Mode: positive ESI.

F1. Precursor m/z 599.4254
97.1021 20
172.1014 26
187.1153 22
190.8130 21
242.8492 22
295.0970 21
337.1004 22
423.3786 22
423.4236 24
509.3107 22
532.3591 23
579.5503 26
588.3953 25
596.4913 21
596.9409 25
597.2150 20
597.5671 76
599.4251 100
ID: Small ions: 97.1021 C7H13+. No confident formula. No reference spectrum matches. Observed at 8.4 min.

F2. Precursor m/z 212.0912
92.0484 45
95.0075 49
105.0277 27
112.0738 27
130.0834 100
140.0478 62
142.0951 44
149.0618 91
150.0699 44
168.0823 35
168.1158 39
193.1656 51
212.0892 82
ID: Ion formula probably C8H15NNaO4+. Another ion of the same compound would help confirm this. Observed at 8.2 min.

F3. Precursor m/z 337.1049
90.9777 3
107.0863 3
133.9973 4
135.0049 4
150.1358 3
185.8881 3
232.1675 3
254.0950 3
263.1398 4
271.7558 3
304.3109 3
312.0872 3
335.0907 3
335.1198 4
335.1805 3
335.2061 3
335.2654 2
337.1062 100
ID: Ion formula probably C18H18NaO5+. Another ion of the same compound would help confirm this. Observed at 9.1 min.

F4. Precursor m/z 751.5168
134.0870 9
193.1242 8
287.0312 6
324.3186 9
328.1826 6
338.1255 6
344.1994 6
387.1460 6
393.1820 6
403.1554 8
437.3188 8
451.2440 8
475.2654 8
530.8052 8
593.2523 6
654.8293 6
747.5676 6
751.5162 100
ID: Ion formula probably C37H76NaO13+. Another ion of the same compound would help confirm this. Observed at 6.8 min.

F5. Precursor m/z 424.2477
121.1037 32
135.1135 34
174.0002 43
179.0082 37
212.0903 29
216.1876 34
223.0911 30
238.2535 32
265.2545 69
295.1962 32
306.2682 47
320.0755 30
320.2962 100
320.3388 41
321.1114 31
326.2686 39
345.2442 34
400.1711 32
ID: Neutral losses: H3PO4 to 326.2686. No confident formula. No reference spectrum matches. Observed at 5.8 min.

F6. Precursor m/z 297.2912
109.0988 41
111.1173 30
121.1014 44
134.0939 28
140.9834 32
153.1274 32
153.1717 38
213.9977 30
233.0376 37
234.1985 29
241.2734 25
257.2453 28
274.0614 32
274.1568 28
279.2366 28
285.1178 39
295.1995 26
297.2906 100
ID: Small ions: 111.1173 C8H15+. No confident formula. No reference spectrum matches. Observed at 5.9 min.

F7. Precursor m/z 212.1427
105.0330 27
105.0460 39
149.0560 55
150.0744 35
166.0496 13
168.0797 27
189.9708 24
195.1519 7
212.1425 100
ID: Ion formula probably C15H18N+. This scan alone may not settle the call. Much of the strong signal is not assigned to this ion. Observed at 7.1 min.

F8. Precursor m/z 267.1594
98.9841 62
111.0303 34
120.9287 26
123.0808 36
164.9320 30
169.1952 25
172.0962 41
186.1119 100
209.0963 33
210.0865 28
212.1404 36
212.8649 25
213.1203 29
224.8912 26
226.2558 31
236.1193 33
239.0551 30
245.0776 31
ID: No confident formula. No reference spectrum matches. Observed at 5.9 min.

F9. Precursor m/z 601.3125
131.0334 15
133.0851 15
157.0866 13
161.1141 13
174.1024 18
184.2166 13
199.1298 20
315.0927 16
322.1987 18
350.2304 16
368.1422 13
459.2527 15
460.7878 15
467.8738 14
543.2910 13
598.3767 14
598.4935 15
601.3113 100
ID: Ion formula probably C28H51NaO10P+. Another ion of the same compound would help confirm this. Observed at 7.6 min.

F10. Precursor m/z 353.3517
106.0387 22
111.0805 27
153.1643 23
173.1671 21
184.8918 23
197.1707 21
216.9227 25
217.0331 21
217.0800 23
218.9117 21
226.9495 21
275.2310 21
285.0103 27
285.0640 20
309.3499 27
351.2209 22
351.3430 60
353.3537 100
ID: Small ions: 153.1643 C11H21+. No confident formula. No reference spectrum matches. Observed at 9.8 min.

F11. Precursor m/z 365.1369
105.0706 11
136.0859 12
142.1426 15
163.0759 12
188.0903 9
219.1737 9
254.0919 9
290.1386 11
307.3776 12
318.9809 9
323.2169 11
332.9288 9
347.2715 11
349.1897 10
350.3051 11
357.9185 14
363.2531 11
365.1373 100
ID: Ion formula probably C20H22NaO5+. Another ion of the same compound would help confirm this. Observed at 6.2 min.

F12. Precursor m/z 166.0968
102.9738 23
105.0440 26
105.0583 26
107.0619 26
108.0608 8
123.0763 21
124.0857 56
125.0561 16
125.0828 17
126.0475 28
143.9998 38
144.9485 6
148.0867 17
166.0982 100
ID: Ion C8H12N3O+, likely [M+H]+ of C8H11N3O; structure open. This scan alone may not settle the call. Observed at 7.1 min.
Peak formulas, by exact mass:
  105.0440 C6H5N2+
  107.0619 C6H7N2+
  124.0857 C6H10N3+
  148.0867 C8H10N3+
  166.0982 C8H12N3O+ precursor
Candidates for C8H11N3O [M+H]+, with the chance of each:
  N-(4,6-dimethylpyrimidin-2-yl)acetamide, CC(=O)Nc1nc(C)cc(C)n1 (30%)
  not listed (70%)

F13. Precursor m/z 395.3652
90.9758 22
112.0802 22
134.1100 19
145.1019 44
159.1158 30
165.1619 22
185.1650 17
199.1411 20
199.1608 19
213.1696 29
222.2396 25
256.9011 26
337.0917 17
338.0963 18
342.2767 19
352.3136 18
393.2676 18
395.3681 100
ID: Ion formula probably C29H47+. This scan alone may not settle the call. Much of the strong signal is not assigned to this ion. Observed at 7.2 min.

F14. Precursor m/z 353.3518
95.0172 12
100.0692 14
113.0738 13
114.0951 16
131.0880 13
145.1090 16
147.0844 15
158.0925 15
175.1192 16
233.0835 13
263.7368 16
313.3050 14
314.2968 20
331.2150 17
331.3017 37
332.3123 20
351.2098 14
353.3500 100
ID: No confident formula. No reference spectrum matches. Observed at 6.9 min.

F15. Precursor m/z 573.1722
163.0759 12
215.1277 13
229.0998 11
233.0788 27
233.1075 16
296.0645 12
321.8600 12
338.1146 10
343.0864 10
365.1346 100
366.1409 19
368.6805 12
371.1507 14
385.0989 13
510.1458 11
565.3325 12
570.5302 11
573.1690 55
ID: Ion C30H30NaO10+, likely [M+Na]+ of C30H30O10; structure open. Class: Benzene and substituted derivatives. Another ion of the same compound would help confirm this. Observed at 6.2 min.
Peak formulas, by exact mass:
  163.0759 C10H11O2+
  215.1277 C11H19O4+
  371.1507 C21H23O6+
  573.1690 C30H30NaO10+ precursor

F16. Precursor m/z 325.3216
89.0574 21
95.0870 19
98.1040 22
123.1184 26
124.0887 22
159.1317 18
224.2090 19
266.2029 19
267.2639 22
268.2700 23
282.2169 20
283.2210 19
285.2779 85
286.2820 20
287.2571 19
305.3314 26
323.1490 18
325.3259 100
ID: Small ions: 123.1184 C9H15+, 95.0870 C7H11+. No confident formula. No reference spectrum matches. Observed at 7.7 min.

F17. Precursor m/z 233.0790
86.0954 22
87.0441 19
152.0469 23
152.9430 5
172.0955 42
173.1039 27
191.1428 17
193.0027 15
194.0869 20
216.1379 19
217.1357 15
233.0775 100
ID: Small ions: 87.0441 C4H7O2+, 86.0954 C5H12N+. Commonly read as 86.0954 (leucine or isoleucine immonium), though other structures fit. No confident formula. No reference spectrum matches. Observed at 7.2 min.

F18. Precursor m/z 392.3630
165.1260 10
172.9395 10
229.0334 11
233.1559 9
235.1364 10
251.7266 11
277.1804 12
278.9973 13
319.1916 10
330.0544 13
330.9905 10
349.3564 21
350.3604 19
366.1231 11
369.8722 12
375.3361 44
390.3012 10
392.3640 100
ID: Neutral losses: NH3 to 375.3361, HNCO to 349.3564. No confident formula. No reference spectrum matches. Observed at 6.3 min.

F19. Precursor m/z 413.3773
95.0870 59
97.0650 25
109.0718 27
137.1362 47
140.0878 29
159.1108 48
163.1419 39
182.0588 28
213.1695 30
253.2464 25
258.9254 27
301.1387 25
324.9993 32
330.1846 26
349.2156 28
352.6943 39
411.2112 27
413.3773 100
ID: Ion formula probably C29H49O+. Much of the strong signal is not assigned to this ion. Observed at 7.0 min.

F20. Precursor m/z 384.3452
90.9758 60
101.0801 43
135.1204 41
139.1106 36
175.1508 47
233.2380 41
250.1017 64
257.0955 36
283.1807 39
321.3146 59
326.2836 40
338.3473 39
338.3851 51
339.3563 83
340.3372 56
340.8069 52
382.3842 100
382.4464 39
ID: Ion formula probably C23H46NO3+. This scan alone may not settle the call. Much of the strong signal is not assigned to this ion. Observed at 9.0 min.

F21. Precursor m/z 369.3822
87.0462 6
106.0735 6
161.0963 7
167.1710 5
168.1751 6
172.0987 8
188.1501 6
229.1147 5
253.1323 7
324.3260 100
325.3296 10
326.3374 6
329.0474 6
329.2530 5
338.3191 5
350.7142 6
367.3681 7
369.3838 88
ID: Ion formula probably C23H49N2O+. Observed at 6.8 min.
Peak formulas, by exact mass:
  168.1751 C11H22N+
  324.3260 C21H42NO+
  369.3838 C23H49N2O+ precursor
Candidates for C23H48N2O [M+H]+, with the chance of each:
  Stearamidopropyl dimethylamine, CCCCCCCCCCCCCCCCCC(=O)NCCCN(C)C (47%)
  not listed (53%)

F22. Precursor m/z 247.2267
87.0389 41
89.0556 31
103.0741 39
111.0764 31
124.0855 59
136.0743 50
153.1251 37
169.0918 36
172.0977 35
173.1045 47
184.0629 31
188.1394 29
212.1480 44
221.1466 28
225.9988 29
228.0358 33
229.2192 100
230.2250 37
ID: Ion formula probably C14H31O3+. This scan alone may not settle the call. Much of the strong signal is not assigned to this ion. Observed at 7.1 min.

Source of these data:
Sample origin: Homo sapiens
Mass spectrometer: maXis (Bruker Daltonics maXis series)
Preparation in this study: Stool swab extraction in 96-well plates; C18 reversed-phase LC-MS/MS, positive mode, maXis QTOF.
Study design: Human stool samples were profiled to compare high and low biomass swab and extraction approaches by LC-MS/MS. Runs include a dilution series of a stool sample and plate-based swab extractions.
Material: human stool
Project: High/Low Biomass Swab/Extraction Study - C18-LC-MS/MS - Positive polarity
